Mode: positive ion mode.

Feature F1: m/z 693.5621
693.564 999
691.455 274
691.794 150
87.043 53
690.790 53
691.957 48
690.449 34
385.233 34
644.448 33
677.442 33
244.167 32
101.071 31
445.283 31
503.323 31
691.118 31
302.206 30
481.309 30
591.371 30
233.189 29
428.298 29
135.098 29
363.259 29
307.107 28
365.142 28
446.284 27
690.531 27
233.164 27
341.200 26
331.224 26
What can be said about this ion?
Low-mass fragments fit 101.071 C4H9N2O+, 87.043 C4H7O2+. Retention 10.4 min.

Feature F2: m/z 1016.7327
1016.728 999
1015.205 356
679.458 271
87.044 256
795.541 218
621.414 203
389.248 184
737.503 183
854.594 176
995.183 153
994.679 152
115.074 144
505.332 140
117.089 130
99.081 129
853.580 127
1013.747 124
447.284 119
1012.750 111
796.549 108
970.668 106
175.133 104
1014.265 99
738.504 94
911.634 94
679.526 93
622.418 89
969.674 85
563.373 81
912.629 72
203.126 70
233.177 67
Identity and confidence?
Low-mass fragments fit 99.081 C6H11O+, 87.044 C4H7O2+. Retention 10.2 min.

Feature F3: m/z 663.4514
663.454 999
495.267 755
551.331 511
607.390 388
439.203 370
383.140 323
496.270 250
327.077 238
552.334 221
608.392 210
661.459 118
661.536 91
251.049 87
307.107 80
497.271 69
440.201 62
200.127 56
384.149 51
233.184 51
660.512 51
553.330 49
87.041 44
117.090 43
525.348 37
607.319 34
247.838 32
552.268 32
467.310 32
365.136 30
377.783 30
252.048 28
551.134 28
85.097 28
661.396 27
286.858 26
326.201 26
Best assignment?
[M+H]+ of C42H63O4P, probably Tris(2,4-di-tert-butylphenyl)phosphate, CC(C)(C)c1ccc(OP(=O)(Oc2ccc(C(C)(C)C)cc2C(C)(C)C)Oc2ccc(C(C)(C)C)cc2C(C)(C)C)c(C(C)(C)C)c1. (p = 0.81). Retention 10.3 min.
Peak formulas, by exact mass: m/z 327.077 C18H16O4P+ | m/z 383.140 C22H24O4P+ | m/z 439.203 C26H32O4P+ | m/z 495.267 C30H40O4P+ | m/z 525.348 C33H50O3P+ | m/z 607.390 C38H56O4P+ | m/z 663.454 C42H64O4P+ precursor
Possible structures for C42H63O4P [M+H]+ (probability): 81% Tris(2,4-di-tert-butylphenyl)phosphate, CC(C)(C)c1ccc(OP(=O)(Oc2ccc(C(C)(C)C)cc2C(C)(C)C)Oc2ccc(C(C)(C)C)cc2C(C)(C)C)c(C(C)(C)C)c1 | 19% something else

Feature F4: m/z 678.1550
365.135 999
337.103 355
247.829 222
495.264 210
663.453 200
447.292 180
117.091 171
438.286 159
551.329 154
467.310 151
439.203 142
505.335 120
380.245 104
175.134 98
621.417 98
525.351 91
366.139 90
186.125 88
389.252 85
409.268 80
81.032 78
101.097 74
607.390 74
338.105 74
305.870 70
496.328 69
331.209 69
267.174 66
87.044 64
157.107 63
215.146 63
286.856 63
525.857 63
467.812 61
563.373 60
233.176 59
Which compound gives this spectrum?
Low-mass fragments fit 117.091 C6H13O2+, 87.044 C4H7O2+. Retention 10.3 min.

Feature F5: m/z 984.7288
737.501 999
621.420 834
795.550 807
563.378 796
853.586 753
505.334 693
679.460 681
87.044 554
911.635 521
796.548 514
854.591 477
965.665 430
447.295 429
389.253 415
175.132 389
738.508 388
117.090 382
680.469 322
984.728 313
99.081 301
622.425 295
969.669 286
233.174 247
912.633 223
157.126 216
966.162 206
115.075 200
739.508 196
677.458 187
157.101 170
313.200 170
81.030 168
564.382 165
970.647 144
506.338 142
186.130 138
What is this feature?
Low-mass fragments fit 157.101 C12H13+, 115.075 C6H11O2+, 99.081 C6H11O+, 87.044 C4H7O2+. Retention 10.1 min.

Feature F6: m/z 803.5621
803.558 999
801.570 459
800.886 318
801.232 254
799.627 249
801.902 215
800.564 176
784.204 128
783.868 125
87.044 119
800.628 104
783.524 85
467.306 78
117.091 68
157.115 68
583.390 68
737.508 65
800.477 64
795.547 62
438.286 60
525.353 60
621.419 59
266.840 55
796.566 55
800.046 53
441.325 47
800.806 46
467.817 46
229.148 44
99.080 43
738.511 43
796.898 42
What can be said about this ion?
Low-mass fragments fit 117.091 C6H13O2+, 87.044 C4H7O2+. Retention 10.2 min.

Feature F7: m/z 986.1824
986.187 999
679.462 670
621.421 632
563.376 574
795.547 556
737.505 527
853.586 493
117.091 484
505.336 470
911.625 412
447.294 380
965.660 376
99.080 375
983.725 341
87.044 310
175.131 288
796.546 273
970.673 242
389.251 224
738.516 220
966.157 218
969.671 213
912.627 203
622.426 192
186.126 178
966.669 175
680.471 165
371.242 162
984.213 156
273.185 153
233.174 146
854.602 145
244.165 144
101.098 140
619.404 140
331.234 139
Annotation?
Low-mass fragments fit 117.091 C6H13O2+, 99.080 C6H11O+, 87.044 C4H7O2+. Retention 10.0 min.

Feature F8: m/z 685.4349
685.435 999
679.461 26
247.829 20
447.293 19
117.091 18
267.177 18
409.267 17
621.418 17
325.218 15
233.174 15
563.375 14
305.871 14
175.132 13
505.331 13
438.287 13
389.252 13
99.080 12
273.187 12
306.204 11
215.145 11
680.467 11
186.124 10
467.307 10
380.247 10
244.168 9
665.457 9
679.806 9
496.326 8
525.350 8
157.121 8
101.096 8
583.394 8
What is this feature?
Ion formula probably C42H63NaO4P+. Another ion of the same compound would help confirm this. Retention 10.3 min.

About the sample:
Organism: Homo sapiens
Mass spectrometer: maXis
Sample metadata: material: feces
Title: Danone fermentation study
